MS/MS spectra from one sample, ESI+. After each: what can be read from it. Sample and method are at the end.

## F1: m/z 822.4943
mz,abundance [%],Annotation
270.1907,4,
325.1752,8,
368.1659,28,
382.2687,8,
386.2685,19,C24H36NO3+
586.3947,100,C31H56NO9+
588.4952,6,
601.4662,3,
604.4133,44,
765.5165,7,
766.5305,35,
Interpretation: Ion formula probably C44H72NO13+. A better scan would help confirm this. Eluted at 2571 s.

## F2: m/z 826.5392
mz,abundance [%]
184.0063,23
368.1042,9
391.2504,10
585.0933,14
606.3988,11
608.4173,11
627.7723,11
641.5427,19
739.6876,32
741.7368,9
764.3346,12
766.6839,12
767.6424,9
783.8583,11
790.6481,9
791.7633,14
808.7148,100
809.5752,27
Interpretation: Ion formula probably C41H81NO13P+. This ion alone may not settle the call. Some main peaks are unassigned, so the spectrum may be mixed. Eluted at 2573 s.

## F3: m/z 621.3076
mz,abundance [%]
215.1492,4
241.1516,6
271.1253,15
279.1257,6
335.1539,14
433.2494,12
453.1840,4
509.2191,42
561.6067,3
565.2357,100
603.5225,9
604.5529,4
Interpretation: Ion formula C33H51O7P2+; adduct and structure open. A better scan would help confirm this. Eluted at 2574 s.

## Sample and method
Organism: Homo sapiens
MS platform: LTQ Orbitrap Velos
Preparation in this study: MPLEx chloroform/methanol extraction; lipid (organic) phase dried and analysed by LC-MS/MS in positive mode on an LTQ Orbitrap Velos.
Sample: time: 7 hours; treatment: icMERS-CoV infection; method: lipidomics, positive mode; material: Calu-3 2B4 cells
Project: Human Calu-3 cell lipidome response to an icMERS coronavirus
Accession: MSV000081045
